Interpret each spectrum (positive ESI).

{"Id": "S1", "Precursor": 367.1498, "m_z": [349.1359,332.1142,303.1353,276.1215,258.1140,229.0995,218.0636,212.0730,202.0860,197.0803,189.0699,188.0702,184.0775,183.0934,172.0590,171.0906,170.0611,168.0807,160.0762,157.0850,156.0803,146.0594,144.0811,143.0728,132.0813,130.0652,118.0646,115.0395], "height": [10,19,16,11,13,30,9,6,19,6,12,100,16,11,8,8,9,31,11,7,33,64,49,6,18,36,8,8], "ion": ["","C17H18NO6+ (loss of H2O + NH3)","C16H19N2O4+ (loss of CH2O2 + H2O)","","C15H16NO3+ (loss of C2H7NO4)","","","","C12H12NO2+ (loss of C5H11NO5)","","C15H9+ (loss of C2H14N2O7)","C11H10NO2+ (loss of C6H13NO5)","","","","","C11H8NO+ (loss of C6H15NO6)","C12H10N+ (loss of C5H13NO7)","C10H10NO+","","C11H10N+","","C10H10N+","","C9H10N+","C9H8N+ indolylmethyl (quinolinium)","C8H8N+","C5H7O3+"]}
Result: [M+H]+ of C17H22N2O7, probably 1-beta-D-Glucopyranosyl-L-tryptophan, NC(Cc1cn(C2OC(CO)C(O)C(O)C2O)c2ccccc12)C(=O)O. RT = 88 s.
Chance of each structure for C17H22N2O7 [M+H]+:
- 0.70 1-beta-D-Glucopyranosyl-L-tryptophan, NC(Cc1cn(C2OC(CO)C(O)C(O)C2O)c2ccccc12)C(=O)O
- 0.09 Tryptophan 2-C-mannoside, NC(Cc1c(C2OC(CO)C(O)C(O)C2O)[nH]c2ccccc12)C(=O)O
- 0.21 something else

{"Id": "S2", "Precursor": 304.1659, "m_z": [205.0964,189.0747,188.0703,170.0594,159.0923,147.0620,146.0600,144.0800,132.0815,130.0670,72.0810], "height": [11,14,100,5,12,3,34,7,5,2,8], "ion": ["","","C11H10NO2+ (loss of C5H12N2O)","","C10H11N2+ (loss of C6H11NO3)","","C9H8NO+ (loss of C7H14N2O2)","","C9H10N+ (loss of C7H12N2O3)","","C4H10N+"]}
Result: [M+H]+ of C16H21N3O3; a weak lead is Val-trp, CC(C)C(N)C(=O)NC(Cc1c[nH]c2ccccc12)C(=O)O or something close to it. RT = 203 s.
Chance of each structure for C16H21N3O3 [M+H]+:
- 0.63 Val-trp, CC(C)C(N)C(=O)NC(Cc1c[nH]c2ccccc12)C(=O)O
- 0.07 2-(2-aminopentanoylamino)-3-(1H-indol-3-yl)propanoic acid, CCCC(N)C(=O)NC(Cc1c[nH]c2ccccc12)C(=O)O
- 0.04 tryptophylvaline, CC(C)C(NC(=O)C(N)Cc1c[nH]c2ccccc12)C(=O)O
- 0.26 something else

{"Id": "S3", "Precursor": 240.1711, "m_z": [208.1444,180.1486,137.1084,120.0816,114.0651,103.0553,85.0290], "height": [29,9,25,100,7,17,5], "ion": ["C11H18N3O+ (loss of CH4O)","","C8H13N2+ (loss of C4H9NO2)","C8H10N+ (loss of C4H12N2O2)","","C8H7+ (loss of C4H15N3O2)","C4H5O2+ (loss of C8H17N3)"]}
Result: Likely formula C12H21N3O2 ([M+H]+, ion C12H22N3O2+). A better scan would help confirm this. RT = 234 s

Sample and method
Source given for the study: food metagenome
Instrument: maXis
Method: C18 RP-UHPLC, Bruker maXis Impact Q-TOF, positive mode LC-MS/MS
Extract: ethanol
Material: food and beverage
Title: Global Foodomics dataset 3500
MassIVE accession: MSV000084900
